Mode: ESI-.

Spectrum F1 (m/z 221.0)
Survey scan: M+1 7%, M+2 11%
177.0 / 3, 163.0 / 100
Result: Tentative composition C8H5Cl2O3-. The selected precursor is its M+2 isotope peak. It comes off at 2033 s. CE 35.

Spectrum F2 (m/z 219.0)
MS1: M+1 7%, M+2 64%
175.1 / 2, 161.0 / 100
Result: Tentative composition C8H5Cl2O3-. It comes off at 2033 s. CE 35.

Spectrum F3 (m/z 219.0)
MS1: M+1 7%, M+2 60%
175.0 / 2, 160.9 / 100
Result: Tentative composition C8H5Cl2O3-. It comes off at 2051 s. CE 35.

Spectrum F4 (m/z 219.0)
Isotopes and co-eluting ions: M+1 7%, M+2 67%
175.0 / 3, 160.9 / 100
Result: The ion is C8H5Cl2O3-. This scan alone may not settle the call. It comes off at 2045 s. CE 35.

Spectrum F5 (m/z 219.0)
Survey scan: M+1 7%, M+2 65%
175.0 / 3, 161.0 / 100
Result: Tentative composition C8H5Cl2O3-. This scan alone may not settle the call. It comes off at 2047 s. CE 35.

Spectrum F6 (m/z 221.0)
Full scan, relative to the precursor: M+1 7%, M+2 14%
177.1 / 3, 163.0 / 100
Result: Tentative composition C8H5Cl2O3-. The selected precursor is its M+2 isotope peak. It comes off at 2049 s. CE 35.

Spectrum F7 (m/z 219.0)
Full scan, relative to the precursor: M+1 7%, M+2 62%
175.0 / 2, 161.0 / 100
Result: The ion is C8H5Cl2O3-. This scan alone may not settle the call. It comes off at 2036 s. CE 35.

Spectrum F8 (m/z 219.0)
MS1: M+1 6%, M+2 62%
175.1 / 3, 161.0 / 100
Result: [M-H]- of C8H6Cl2O3; a weak lead is 2,4-Dichlorophenoxyacetic acid, O=C(O)COc1ccc(Cl)cc1Cl or something close to it. Class: Benzene and substituted derivatives. Confidence 0.61. It comes off at 2038 s. CE 35.
Possible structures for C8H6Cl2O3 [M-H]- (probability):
  2,4-Dichlorophenoxyacetic acid, O=C(O)COc1ccc(Cl)cc1Cl: 42%
  3,4-dichlorophenoxyacetic acid, O=C(O)COc1ccc(Cl)c(Cl)c1: 3%
  something else: 55%

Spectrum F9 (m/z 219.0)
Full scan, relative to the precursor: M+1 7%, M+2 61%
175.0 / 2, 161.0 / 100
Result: [M-H]- of C8H6Cl2O3; a weak lead is 2,4-Dichlorophenoxyacetic acid, O=C(O)COc1ccc(Cl)cc1Cl or something close to it. Confidence 0.66. It comes off at 2049 s. CE 35.
Possible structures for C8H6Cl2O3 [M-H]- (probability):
  2,4-Dichlorophenoxyacetic acid, O=C(O)COc1ccc(Cl)cc1Cl: 35%
  something else: 65%

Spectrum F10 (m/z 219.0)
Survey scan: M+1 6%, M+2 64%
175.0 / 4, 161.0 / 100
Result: The ion is C8H5Cl2O3-. It comes off at 2052 s. CE 35.

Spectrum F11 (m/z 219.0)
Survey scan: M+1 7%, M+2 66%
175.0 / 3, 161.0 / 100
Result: Tentative composition C8H5Cl2O3-. This scan alone may not settle the call. It comes off at 2035 s. CE 35.

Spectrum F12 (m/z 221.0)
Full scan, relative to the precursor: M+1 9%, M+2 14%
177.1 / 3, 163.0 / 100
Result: Tentative composition C8H5Cl2O3-. The selected precursor is its M+2 isotope peak. It comes off at 2037 s. CE 35.

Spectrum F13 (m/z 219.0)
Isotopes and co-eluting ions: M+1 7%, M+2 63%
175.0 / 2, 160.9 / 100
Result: Tentative composition C8H5Cl2O3-. It comes off at 2044 s. CE 35.

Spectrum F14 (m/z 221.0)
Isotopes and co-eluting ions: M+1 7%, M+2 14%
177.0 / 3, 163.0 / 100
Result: Tentative composition C8H5Cl2O3-. The selected precursor is its M+2 isotope peak. It comes off at 2040 s. CE 35.

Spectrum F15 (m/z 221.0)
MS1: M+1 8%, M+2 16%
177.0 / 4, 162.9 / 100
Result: The ion is C8H5Cl2O3-. The selected precursor is its M+2 isotope peak. It comes off at 2051 s. CE 35.

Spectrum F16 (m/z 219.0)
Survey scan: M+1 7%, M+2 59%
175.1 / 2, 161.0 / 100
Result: Tentative composition C8H5Cl2O3-. This scan alone may not settle the call. It comes off at 2042 s. CE 35.

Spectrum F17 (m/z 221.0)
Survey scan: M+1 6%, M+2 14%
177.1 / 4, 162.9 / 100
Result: Tentative composition C8H5Cl2O3-. The selected precursor is its M+2 isotope peak. It comes off at 2044 s. CE 35.

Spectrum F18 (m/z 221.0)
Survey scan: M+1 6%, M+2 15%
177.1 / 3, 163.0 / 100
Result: The ion is C8H5Cl2O3-. The selected precursor is its M+2 isotope peak. It comes off at 2046 s. CE 35.

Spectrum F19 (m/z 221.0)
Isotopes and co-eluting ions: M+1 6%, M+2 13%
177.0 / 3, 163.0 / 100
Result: The ion is C8H5Cl2O3-. The selected precursor is its M+2 isotope peak. It comes off at 2047 s. CE 35.

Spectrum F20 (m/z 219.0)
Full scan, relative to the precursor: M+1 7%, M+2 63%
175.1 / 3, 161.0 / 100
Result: The ion is C8H5Cl2O3-. It comes off at 2040 s. CE 35.

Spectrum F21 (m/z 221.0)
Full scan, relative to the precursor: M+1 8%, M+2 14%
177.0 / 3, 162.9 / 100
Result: The ion is C8H5Cl2O3-. The selected precursor is its M+2 isotope peak. It comes off at 2042 s. CE 35.

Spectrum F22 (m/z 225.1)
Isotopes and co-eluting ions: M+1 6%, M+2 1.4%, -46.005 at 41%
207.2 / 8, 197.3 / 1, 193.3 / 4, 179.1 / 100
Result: Tentative composition C7H13O8-. This scan alone may not settle the call. It comes off at 2036 s. CE 35.

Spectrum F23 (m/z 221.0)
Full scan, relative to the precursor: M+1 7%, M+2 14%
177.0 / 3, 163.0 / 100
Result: The ion is C8H5Cl2O3-. The selected precursor is its M+2 isotope peak. It comes off at 2035 s. CE 35.

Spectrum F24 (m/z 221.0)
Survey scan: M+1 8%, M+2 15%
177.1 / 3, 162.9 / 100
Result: The ion is C8H5Cl2O3-. The selected precursor is its M+2 isotope peak. It comes off at 2053 s. CE 35.

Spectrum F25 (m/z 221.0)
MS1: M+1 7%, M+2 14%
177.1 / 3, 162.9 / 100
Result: Tentative composition C8H5Cl2O3-. The selected precursor is its M+2 isotope peak. It comes off at 2038 s. CE 35.

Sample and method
Listed for the study as a whole: Jatropha curcas, blank sample
Mass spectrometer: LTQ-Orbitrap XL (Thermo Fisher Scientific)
Run details: tissue: fruit; isolate: KDRI2022_SE15_JC0001; organism: Jatropha curcas; dev stage: stage 1 (female flower-buds)
Project: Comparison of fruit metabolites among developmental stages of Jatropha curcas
